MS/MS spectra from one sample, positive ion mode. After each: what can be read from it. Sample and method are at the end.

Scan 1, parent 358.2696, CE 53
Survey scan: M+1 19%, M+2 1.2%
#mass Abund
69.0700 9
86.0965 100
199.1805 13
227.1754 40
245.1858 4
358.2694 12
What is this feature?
Ion C18H36N3O4+, likely [M+H]+ of C18H35N3O4; structure open. Eluted at 393 s.
Fragment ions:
  358.2694 = C18H36N3O4+ (precursor)
  227.1754 = C12H23N2O2+
  199.1805 = C11H23N2O+
  86.0965 = C5H12N+
  69.0700 = C5H9+
Structure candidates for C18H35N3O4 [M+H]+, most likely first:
  Leu-leu-leu, CC(C)CC(N)C(=O)NC(CC(C)C)C(=O)NC(CC(C)C)C(=O)O: 0.15
  Ile-Ile-Ile, CCC(C)C(N)C(=O)NC(C(=O)NC(C(=O)O)C(C)CC)C(C)CC: 0.04
  something else: 0.81

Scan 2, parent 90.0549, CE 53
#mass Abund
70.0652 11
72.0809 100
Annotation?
The ion is C3H8NO2+. Some main peaks are unassigned, so the spectrum may be mixed. The spectrum may be mixed. Eluted at 397 s.

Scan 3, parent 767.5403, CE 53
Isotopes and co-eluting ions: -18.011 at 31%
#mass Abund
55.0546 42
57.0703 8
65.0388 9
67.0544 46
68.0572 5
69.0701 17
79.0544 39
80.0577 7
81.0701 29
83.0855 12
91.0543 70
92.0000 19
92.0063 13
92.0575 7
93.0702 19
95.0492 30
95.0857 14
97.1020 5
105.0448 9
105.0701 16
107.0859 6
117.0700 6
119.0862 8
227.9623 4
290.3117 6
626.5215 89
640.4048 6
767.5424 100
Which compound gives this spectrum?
Neutral losses: C2H8NO4P to 626.5215. Small ions: 117.0700 C9H9+, 107.0859 C8H11+, 105.0701 C8H9+, 105.0448 C6H5N2+, 95.0857 C7H11+, 95.0492 C6H7O+, 93.0702 C7H9+, 91.0543 C7H7+, 83.0855 C6H11+, 81.0701 C6H9+, 79.0544 C6H7+, 69.0701 C5H9+, 67.0544 C5H7+, 65.0388 C5H5+, 57.0703 C4H9+, 55.0546 C4H7+. Commonly read as 91.0543 (benzyl or tropylium), though other structures fit. Eluted at 397 s.

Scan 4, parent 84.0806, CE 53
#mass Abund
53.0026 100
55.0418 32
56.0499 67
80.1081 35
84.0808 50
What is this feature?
Ion formula probably C5H10N+. The spectrum may be mixed. Eluted at 399 s.

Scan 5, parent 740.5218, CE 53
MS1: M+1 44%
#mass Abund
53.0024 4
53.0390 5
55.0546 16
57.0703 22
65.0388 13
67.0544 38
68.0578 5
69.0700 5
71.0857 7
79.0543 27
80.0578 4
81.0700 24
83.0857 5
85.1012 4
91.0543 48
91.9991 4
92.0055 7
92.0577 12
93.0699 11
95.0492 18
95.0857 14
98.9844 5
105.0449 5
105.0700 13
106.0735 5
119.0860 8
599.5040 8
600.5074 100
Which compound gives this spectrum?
The ion is C41H75NO8P+. Class: Glycerophospholipids. Eluted at 400 s.
Fragment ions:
  599.5040 = C39H67O4+
  119.0860 = C9H11+
  105.0700 = C8H9+
  98.9844 = H4O4P+
  95.0857 = C7H11+
  95.0492 = C6H7O+
  93.0699 = C7H9+
  91.0543 = C7H7+
  85.1012 = C6H13+
  83.0857 = C6H11+
  81.0700 = C6H9+
  79.0543 = C6H7+
  71.0857 = C5H11+
  69.0700 = C5H9+
  67.0544 = C5H7+
  65.0388 = C5H5+
  57.0703 = C4H9+
  55.0546 = C4H7+
  53.0390 = C4H5+

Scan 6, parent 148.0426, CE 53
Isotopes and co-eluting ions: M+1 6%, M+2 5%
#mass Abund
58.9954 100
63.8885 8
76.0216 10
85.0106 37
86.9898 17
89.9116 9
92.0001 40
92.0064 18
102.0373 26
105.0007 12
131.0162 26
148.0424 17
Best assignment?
Tentatively 2-methyl-1,3-thiazolidine-4-carboxylic acid, CC1NC(C(=O)O)CS1 (C5H9NO2S, [M+H]+). Class: Carboxylic acids and derivatives. Eluted at 400 s.
Fragment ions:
  148.0424 = C5H10NO2S+ (precursor)
  131.0162 = C5H7O2S+ (loss of NH3)
  105.0007 = C3H5O2S+ (loss of C2H5N)
  102.0373 = C4H8NS+ (loss of CH2O2)
  86.9898 = C3H3OS+ (loss of C2H7NO)
  85.0106 = C4H5S+ (loss of CH5NO2)
  76.0216 = C2H6NS+ (loss of C3H4O2)
  58.9954 = C2H3S+ (loss of C3H7NO2)
Structure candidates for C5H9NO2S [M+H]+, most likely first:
  2-methyl-1,3-thiazolidine-4-carboxylic acid, CC1NC(C(=O)O)CS1: 0.68
  something else: 0.32

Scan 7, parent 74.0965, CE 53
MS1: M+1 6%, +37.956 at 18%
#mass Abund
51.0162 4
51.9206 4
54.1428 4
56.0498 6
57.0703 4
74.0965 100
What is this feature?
The ion is C4H12N+. Eluted at 400 s.

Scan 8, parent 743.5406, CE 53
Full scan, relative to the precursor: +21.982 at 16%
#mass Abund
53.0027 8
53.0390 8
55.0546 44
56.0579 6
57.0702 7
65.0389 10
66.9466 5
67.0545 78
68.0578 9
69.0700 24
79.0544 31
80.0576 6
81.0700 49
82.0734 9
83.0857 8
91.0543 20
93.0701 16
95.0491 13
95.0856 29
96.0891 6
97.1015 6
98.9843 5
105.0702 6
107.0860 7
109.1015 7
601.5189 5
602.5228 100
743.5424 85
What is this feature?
The ion is C41H77NO8P+. The selected precursor is its M+1 isotope peak. Eluted at 403 s.

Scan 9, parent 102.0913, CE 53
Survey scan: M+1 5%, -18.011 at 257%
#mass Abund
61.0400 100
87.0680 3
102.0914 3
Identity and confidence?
Ion formula probably C5H12NO+. Some main peaks are unassigned, so the spectrum may be mixed. Eluted at 406 s.

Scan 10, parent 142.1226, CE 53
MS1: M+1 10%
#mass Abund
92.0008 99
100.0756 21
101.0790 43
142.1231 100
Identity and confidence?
Ion formula probably C8H16NO+. Some main peaks are unassigned, so the spectrum may be mixed. Eluted at 407 s.

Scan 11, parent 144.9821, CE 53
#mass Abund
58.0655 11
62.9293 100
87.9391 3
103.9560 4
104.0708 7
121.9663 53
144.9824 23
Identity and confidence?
Likely inorganic or metal-containing ion. Eluted at 407 s.

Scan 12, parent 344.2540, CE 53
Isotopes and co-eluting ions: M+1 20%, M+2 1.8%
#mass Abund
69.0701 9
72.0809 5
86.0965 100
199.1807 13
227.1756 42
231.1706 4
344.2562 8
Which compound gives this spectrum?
Tentatively Leu-Ile-Val, CCC(C)C(NC(=O)C(N)CC(C)C)C(=O)NC(C(=O)O)C(C)C or a related isomer (C17H33N3O4, [M+H]+). Eluted at 410 s.
Fragment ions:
  344.2562 = C17H34N3O4+ (precursor)
  227.1756 = C12H23N2O2+
  199.1807 = C11H23N2O+
  86.0965 = C5H12N+
  72.0809 = C4H10N+
  69.0701 = C5H9+
Structure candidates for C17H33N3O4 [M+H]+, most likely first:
  Ile-Ile-Val, CCC(C)C(N)C(=O)NC(C(=O)NC(C(=O)O)C(C)C)C(C)CC: 0.18
  Leu-Ile-Val, CCC(C)C(NC(=O)C(N)CC(C)C)C(=O)NC(C(=O)O)C(C)C: 0.07
  Ile-Leu-Val, CCC(C)C(N)C(=O)NC(CC(C)C)C(=O)NC(C(=O)O)C(C)C: 0.07
  Leu-Leu-Val, CC(C)CC(N)C(=O)NC(CC(C)C)C(=O)NC(C(=O)O)C(C)C: 0.05
  something else: 0.63

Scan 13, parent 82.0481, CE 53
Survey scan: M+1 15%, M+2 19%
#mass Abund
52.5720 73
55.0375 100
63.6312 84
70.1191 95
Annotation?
The ion is C4H5N2+. The selected precursor is its M+1 isotope peak. Eluted at 410 s.

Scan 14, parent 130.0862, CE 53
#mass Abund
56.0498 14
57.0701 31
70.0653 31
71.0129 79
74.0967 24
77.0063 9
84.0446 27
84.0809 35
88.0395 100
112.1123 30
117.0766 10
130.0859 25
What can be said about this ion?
Ion C6H12NO2+, likely [M+H]+ of C6H11NO2; structure open. The spectrum may be mixed. Eluted at 410 s.
Fragment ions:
  130.0859 = C6H12NO2+ (precursor)
  88.0395 = C3H6NO2+ (loss of C3H6)
  84.0809 = C5H10N+ (loss of CH2O2)
  84.0446 = C4H6NO+ (loss of C2H6O)
  74.0967 = C4H12N+ (loss of C2O2)
  71.0129 = C3H3O2+ (loss of C3H9N)
  70.0653 = C4H8N+ (loss of C2H4O2)
  57.0701 = C4H9+ (loss of C2H3NO2)
  56.0498 = C3H6N+ (loss of C3H6O2)
Structure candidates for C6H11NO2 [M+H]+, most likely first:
  CC(C)NC(=O)C=CO (in silico): 0.09
  3-propoxyprop-2-enamide, CCCOC=CC(N)=O: 0.03
  3-hydroxy-N-propylprop-2-enamide, CCCNC(=O)C=CO: 0.03
  something else: 0.85

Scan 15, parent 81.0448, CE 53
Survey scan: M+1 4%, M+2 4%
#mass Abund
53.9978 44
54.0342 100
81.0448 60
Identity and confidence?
Ion C4H5N2+, likely [M+H]+ of C4H4N2; structure open. Eluted at 413 s.
Fragment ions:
  81.0448 = C4H5N2+ (precursor)
  54.0342 = C3H4N+ (loss of HCN)
Structure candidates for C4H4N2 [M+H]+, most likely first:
  Pyrimidine, c1cncnc1: 0.29
  Pyridazine, c1ccnnc1: 0.07
  Pyrazine, c1cnccn1: 0.07
  something else: 0.57

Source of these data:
Instrument: Thermo Q Exactive Orbitrap
Study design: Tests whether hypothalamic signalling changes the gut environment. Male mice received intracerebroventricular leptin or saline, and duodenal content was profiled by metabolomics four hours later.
Run details: run type: pooled QC; chromatography: HILIC; Merck SeQuant ZIC-HILIC (150 x 2.1 mm, 5 µm); treatment group: Quality Control; material: Duodenum
Title: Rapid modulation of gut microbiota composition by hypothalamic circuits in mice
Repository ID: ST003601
